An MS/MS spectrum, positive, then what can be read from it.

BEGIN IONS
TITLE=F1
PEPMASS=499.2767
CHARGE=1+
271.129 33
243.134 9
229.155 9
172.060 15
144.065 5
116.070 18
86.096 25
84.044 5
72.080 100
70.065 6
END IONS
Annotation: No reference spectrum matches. Ranked ion formulas (unconfirmed): C23H39N4O8+, score 0.18. By mass alone: 172.060 C7H10NO4+, 116.070 C5H10NO2+, 86.096 C5H12N+, 84.044 C4H6NO+, 72.080 C4H10N+, 70.065 C4H8N+. Often a marker: 86.096 (leucine or isoleucine immonium); isomers are possible. Retention 277 s.

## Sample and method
Species: Amycolatopsis japonicum
Mass spectrometer: Orbitrap ID-X
Preparation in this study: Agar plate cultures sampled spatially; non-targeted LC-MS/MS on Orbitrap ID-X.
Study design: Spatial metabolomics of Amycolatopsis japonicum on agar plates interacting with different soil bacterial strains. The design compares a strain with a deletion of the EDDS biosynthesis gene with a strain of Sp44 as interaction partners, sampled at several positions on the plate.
Run details: setting: agar plate
Title: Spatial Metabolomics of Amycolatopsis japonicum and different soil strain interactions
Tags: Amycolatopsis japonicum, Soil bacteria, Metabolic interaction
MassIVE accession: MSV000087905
